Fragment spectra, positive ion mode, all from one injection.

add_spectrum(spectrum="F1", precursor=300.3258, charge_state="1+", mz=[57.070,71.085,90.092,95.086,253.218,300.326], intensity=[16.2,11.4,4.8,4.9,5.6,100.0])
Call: C19H42NO+; most likely C19H41NO as [M+H]+. No structure assigned. Retention time: 7.8 min.
Assigned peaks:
  m/z 300.326 precursor
  m/z 95.086 C7H11+
  m/z 90.092 C4H12NO+
  m/z 71.085 C5H11+
  m/z 57.070 C4H9+
Candidates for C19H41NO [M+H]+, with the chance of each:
  N-(17-methyloctadecyl)hydroxylamine, CC(C)CCCCCCCCCCCCCCCCNO (0.11)
  none of these (0.89)

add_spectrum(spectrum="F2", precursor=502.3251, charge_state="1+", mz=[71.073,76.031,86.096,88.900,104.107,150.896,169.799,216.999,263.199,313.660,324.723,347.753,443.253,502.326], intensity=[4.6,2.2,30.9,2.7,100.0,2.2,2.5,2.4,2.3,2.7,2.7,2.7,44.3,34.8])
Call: C24H50NNaO6P+; most likely C24H50NO6P as [M+Na]+. No structure assigned. Class: Glycerophospholipids. Retention time: 7.8 min.
Assigned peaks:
  m/z 502.326 precursor
  m/z 443.253 C21H41NaO6P+
  m/z 104.107 C5H14NO+
  m/z 86.096 C5H12N+

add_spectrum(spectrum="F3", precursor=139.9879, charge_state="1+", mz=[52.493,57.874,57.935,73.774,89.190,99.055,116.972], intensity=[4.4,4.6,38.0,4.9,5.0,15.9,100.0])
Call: Likely inorganic or metal-containing ion. Retention time: 7.9 min.

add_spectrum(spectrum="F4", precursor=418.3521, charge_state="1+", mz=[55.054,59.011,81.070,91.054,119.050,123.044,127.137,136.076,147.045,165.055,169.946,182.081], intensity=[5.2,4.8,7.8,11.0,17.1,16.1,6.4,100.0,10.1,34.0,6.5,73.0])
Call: Fragments with one fitting formula: 136.076 C8H10NO+, 123.044 C7H7O2+, 91.054 C7H7+, 81.070 C6H9+, 55.054 C4H7+. Possible markers: 136.076 (tyrosine immonium). No confident formula. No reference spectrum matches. Retention time: 7.9 min.

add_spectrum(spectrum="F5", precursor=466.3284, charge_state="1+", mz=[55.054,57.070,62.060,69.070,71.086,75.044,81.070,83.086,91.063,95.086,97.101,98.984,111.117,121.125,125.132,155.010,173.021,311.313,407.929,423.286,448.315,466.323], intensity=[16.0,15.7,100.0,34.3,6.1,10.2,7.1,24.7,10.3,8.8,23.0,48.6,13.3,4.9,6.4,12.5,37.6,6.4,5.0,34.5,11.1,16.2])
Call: C23H49NO6P+; most likely C23H48NO6P as [M+H]+. No structure assigned. Class: Glycerophospholipids. Retention time: 7.9 min.
Assigned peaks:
  m/z 466.323 precursor
  m/z 423.286 C21H44O6P+
  m/z 173.021 C3H10O6P+
  m/z 155.010 C3H8O5P+
  m/z 125.132 C9H17+
  m/z 111.117 C8H15+
  m/z 98.984 H4O4P+
  m/z 97.101 C7H13+
  m/z 95.086 C7H11+
  m/z 83.086 C6H11+
  m/z 81.070 C6H9+
  m/z 75.044 C3H7O2+
  m/z 71.086 C5H11+
  m/z 69.070 C5H9+
  m/z 62.060 C2H8NO+
  m/z 57.070 C4H9+
  m/z 55.054 C4H7+

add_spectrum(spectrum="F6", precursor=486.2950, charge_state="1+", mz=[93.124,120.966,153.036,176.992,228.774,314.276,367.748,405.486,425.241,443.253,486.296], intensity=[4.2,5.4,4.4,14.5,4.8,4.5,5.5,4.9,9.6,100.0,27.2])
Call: Likely the lipid LPE O-18:2 (C23H46NO6P, [M+Na]+). Retention time: 7.9 min.
Assigned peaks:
  m/z 486.296 precursor
  m/z 443.253 C21H41NaO6P+
  m/z 425.241 C21H39NaO5P+
  m/z 176.992 C3H7NaO5P+

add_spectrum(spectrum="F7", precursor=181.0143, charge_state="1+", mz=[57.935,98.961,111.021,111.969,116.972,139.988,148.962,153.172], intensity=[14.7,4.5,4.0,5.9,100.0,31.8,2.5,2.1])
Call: Likely inorganic or metal-containing ion. Retention time: 8.0 min.

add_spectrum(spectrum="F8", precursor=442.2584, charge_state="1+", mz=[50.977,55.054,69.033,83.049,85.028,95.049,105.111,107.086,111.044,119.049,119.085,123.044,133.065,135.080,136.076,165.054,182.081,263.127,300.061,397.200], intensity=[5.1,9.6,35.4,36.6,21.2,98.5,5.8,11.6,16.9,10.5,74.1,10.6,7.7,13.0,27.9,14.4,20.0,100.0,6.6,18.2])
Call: Mass differences fit C2H7N to 397.200. Tentative formulas, best first: C26H36NO5+, score 0.83. If C26H36NO5+: fragment formulas: 397.200 C24H29O5+, 263.127 C15H19O4+, 182.081 C9H12NO3+, 165.054 C9H9O3+, 136.076 C8H10NO+, 135.080 C9H11O+, 133.065 C9H9O+, 123.044 C7H7O2+, 119.085 C9H11+, 119.049 C8H7O+, 111.044 C6H7O2+, 107.086 C8H11+, 95.049 C6H7O+, 85.028 C4H5O2+, 83.049 C5H7O+, 69.033 C4H5O+, 55.054 C4H7+. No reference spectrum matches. Retention time: 7.7 min.

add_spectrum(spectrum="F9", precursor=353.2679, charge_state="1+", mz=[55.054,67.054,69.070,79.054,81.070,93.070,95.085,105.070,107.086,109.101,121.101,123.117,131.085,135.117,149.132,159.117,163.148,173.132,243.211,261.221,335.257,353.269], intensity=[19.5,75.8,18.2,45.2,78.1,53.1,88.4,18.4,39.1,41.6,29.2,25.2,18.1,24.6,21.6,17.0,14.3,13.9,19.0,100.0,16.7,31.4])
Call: A weak lead: MG 18:3, C21H36O4, [M+H]+. Retention time: 8.0 min.
Assigned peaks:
  m/z 353.269 precursor
  m/z 335.257 C21H35O3+
  m/z 261.221 C18H29O+
  m/z 243.211 C18H27+
  m/z 173.132 C13H17+
  m/z 163.148 C12H19+
  m/z 159.117 C12H15+
  m/z 149.132 C11H17+
  m/z 135.117 C10H15+
  m/z 131.085 C10H11+
  m/z 123.117 C9H15+
  m/z 121.101 C9H13+
  m/z 109.101 C8H13+
  m/z 107.086 C8H11+
  m/z 105.070 C8H9+
  m/z 95.085 C7H11+
  m/z 93.070 C7H9+
  m/z 81.070 C6H9+
  m/z 79.054 C6H7+
  m/z 69.070 C5H9+
  m/z 67.054 C5H7+
  m/z 55.054 C4H7+

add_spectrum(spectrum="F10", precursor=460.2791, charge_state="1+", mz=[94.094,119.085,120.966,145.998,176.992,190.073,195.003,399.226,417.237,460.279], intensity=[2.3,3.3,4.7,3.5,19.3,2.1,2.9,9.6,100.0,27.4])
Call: A weak lead: LPE O-16:1, C21H44NO6P, [M+Na]+. Retention time: 7.8 min.
Assigned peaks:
  m/z 460.279 precursor
  m/z 417.237 C19H39NaO6P+
  m/z 399.226 C19H37NaO5P+
  m/z 176.992 C3H7NaO5P+

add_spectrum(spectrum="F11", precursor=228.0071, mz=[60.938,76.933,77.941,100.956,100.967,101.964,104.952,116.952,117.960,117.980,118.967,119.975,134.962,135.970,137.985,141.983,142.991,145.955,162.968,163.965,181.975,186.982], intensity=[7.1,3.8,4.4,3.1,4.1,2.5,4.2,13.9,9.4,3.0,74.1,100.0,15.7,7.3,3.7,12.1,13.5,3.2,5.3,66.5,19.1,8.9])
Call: Likely inorganic or metal-containing ion. Retention time: 7.8 min.

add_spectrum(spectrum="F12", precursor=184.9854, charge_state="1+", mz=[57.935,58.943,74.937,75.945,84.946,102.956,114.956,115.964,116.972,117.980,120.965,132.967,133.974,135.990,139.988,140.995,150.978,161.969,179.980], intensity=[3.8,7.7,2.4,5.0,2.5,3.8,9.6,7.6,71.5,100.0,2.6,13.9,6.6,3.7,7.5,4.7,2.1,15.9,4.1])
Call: Likely inorganic or metal-containing ion. Retention time: 7.7 min.

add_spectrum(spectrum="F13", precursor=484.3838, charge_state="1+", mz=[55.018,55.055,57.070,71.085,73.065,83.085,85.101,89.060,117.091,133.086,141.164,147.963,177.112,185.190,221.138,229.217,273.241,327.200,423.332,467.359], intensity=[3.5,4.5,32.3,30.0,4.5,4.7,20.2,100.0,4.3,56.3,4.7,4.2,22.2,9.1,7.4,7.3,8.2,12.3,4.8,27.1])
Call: [M+NH4]+ of C24H50O8; a weak lead is CCCCCCCCCCOCCOCCOCCOCCOCCOCCOCCO or something close to it. Class: Organooxygen compounds. Retention time: 7.6 min.
Assigned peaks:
  m/z 467.359 C24H51O8+
  m/z 423.332 C22H47O7+
  m/z 327.200 C14H31O8+
  m/z 229.217 C14H29O2+
  m/z 221.138 C10H21O5+
  m/z 185.190 C12H25O+
  m/z 177.112 C8H17O4+
  m/z 141.164 C10H21+
  m/z 133.086 C6H13O3+
  m/z 117.091 C6H13O2+
  m/z 89.060 C4H9O2+
  m/z 85.101 C6H13+
  m/z 83.085 C6H11+
  m/z 73.065 C4H9O+
  m/z 71.085 C5H11+
  m/z 57.070 C4H9+
  m/z 55.055 C4H7+
Candidates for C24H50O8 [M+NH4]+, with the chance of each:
  CCCCCCCCCCOCCOCCOCCOCCOCCOCCOCCO (0.67)
  none of these (0.33)

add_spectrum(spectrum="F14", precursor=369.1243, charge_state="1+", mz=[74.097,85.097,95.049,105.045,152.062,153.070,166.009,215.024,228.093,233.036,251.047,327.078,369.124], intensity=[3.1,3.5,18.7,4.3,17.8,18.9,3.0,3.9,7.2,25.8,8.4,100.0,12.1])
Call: [M+H]+ of C21H21O4P; a weak lead is diphenyl (4-propan-2-ylphenyl) phosphate, CC(C)c1ccc(OP(=O)(Oc2ccccc2)Oc2ccccc2)cc1 or something close to it. Class: Organic phosphoric acids and derivatives. Retention time: 7.9 min.
Assigned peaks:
  m/z 369.124 precursor
  m/z 327.078 C18H16O4P+
  m/z 251.047 C12H12O4P+
  m/z 233.036 C12H10O3P+
  m/z 153.070 C12H9+
  m/z 152.062 C12H8+•
  m/z 95.049 C6H7O+
Candidates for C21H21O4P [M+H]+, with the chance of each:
  2-Isopropylphenyl diphenyl phosphate, CC(C)c1ccccc1OP(=O)(Oc1ccccc1)Oc1ccccc1 (0.30)
  diphenyl (4-propan-2-ylphenyl) phosphate, CC(C)c1ccc(OP(=O)(Oc2ccccc2)Oc2ccccc2)cc1 (0.19)
  diphenyl (3-propan-2-ylphenyl) phosphate, CC(C)c1cccc(OP(=O)(Oc2ccccc2)Oc2ccccc2)c1 (0.03)
  none of these (0.48)

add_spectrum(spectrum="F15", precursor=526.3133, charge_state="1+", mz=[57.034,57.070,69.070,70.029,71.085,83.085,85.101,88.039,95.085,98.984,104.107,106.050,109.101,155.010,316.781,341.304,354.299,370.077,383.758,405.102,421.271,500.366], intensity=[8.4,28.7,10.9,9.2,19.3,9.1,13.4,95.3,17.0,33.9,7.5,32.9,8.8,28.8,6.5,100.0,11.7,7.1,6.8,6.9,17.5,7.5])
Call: A weak lead: LPS 18:0, C24H48NO9P, [M+H]+. Retention time: 7.8 min.
Assigned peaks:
  m/z 421.271 C21H42O6P+
  m/z 354.299 C21H40NO3+
  m/z 341.304 C21H41O3+
  m/z 155.010 C3H8O5P+
  m/z 109.101 C8H13+
  m/z 106.050 C3H8NO3+
  m/z 104.107 C5H14NO+
  m/z 98.984 H4O4P+
  m/z 95.085 C7H11+
  m/z 88.039 C3H6NO2+
  m/z 85.101 C6H13+
  m/z 83.085 C6H11+
  m/z 71.085 C5H11+
  m/z 70.029 C3H4NO+
  m/z 69.070 C5H9+
  m/z 57.070 C4H9+
  m/z 57.034 C3H5O+

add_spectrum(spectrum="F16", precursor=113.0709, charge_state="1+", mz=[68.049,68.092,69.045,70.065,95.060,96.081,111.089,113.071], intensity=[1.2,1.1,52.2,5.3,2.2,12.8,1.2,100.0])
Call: Likely OCCn1ccnc1 (C5H8N2O, [M+H]+). Class: Azoles. Retention time: 7.9 min.
Assigned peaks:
  m/z 113.071 precursor
  m/z 95.060 C5H7N2+
  m/z 70.065 C4H8N+
  m/z 69.045 C3H5N2+
Candidates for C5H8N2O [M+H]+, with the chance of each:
  OCCn1ccnc1 (0.75)
  none of these (0.25)

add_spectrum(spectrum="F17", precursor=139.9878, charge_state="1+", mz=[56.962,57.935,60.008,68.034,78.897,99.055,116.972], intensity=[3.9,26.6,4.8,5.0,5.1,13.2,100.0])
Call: Likely inorganic or metal-containing ion. A better scan would help confirm this. Retention time: 7.7 min.

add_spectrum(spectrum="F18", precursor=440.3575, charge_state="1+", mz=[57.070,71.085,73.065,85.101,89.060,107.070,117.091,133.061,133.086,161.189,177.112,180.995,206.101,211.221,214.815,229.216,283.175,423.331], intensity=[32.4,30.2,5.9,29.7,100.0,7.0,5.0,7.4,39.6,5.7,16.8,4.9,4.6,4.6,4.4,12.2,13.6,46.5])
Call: [M+NH4]+ of C22H46O7; a weak lead is CCCCCCCCCCOCCOCCOCCOCCOCCOCCO or something close to it. Class: Organooxygen compounds. Retention time: 7.7 min.
Assigned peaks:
  m/z 423.331 C22H47O7+
  m/z 283.175 C12H27O7+
  m/z 229.216 C14H29O2+
  m/z 206.101 C8H16NO5+
  m/z 177.112 C8H17O4+
  m/z 133.086 C6H13O3+
  m/z 117.091 C6H13O2+
  m/z 107.070 C4H11O3+
  m/z 89.060 C4H9O2+
  m/z 85.101 C6H13+
  m/z 73.065 C4H9O+
  m/z 71.085 C5H11+
  m/z 57.070 C4H9+
Candidates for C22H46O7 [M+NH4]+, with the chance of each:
  CCCCCCCCCCOCCOCCOCCOCCOCCOCCO (0.63)
  CC(C)CCCCCCCOCCOCCOCCOCCOCCOCCO (0.06)
  none of these (0.31)

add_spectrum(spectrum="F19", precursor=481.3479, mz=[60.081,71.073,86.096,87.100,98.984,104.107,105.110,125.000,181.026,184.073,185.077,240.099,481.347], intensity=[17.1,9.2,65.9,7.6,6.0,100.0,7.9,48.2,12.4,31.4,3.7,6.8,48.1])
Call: Fragments with one fitting formula: 104.107 C5H14NO+, 86.096 C5H12N+, 60.081 C3H10N+. Possible markers: 104.107 (choline). No confident formula. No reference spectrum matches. Retention time: 7.8 min.

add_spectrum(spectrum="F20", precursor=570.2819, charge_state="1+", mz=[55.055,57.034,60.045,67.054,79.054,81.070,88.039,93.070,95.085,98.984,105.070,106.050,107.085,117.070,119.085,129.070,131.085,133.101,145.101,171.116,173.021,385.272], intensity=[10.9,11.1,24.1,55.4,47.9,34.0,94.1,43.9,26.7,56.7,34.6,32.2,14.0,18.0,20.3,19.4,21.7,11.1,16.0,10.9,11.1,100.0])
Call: Likely the lipid LPS 22:6 (C28H44NO9P, [M+H]+). Retention time: 7.7 min.
Assigned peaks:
  m/z 173.021 C3H10O6P+
  m/z 171.116 C13H15+
  m/z 145.101 C11H13+
  m/z 133.101 C10H13+
  m/z 131.085 C10H11+
  m/z 129.070 C10H9+
  m/z 119.085 C9H11+
  m/z 117.070 C9H9+
  m/z 107.085 C8H11+
  m/z 106.050 C3H8NO3+
  m/z 105.070 C8H9+
  m/z 98.984 H4O4P+
  m/z 95.085 C7H11+
  m/z 93.070 C7H9+
  m/z 88.039 C3H6NO2+
  m/z 81.070 C6H9+
  m/z 79.054 C6H7+
  m/z 67.054 C5H7+
  m/z 60.045 C2H6NO+
  m/z 57.034 C3H5O+
  m/z 55.055 C4H7+

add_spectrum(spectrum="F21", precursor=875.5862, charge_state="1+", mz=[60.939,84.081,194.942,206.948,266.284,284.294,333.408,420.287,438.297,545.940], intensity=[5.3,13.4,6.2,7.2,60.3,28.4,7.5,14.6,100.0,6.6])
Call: Likely the lipid LPE O-16:1 (C21H44NO6P, [2M+H]+). This ion alone may not settle the call. Retention time: 7.8 min.
Assigned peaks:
  m/z 438.297 C21H45NO6P+
  m/z 420.287 C21H43NO5P+
  m/z 284.294 C18H38NO+
  m/z 266.284 C18H36N+
  m/z 84.081 C5H10N+

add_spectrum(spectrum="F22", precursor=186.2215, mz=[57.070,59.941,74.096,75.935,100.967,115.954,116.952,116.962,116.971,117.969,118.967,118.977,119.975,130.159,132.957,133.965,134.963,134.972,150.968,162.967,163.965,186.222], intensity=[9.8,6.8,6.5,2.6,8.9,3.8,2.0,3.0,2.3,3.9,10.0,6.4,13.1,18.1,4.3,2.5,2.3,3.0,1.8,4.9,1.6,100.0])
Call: Composition C12H28N+; not identified further. Retention time: 7.8 min.

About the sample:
Source: Mus musculus
Instrument: Q Exactive
Preparation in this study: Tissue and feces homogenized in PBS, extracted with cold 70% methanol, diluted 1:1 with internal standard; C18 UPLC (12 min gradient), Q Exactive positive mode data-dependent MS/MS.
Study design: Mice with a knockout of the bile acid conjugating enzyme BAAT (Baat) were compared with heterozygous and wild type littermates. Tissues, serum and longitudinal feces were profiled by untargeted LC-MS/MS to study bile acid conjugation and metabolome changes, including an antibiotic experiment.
Extract: 70% methanol
Material: ileum
Genotype: Baat knockout
Project: BAAT knockout mouse metabolome
Tags: Mouse, bile acid, BAAT
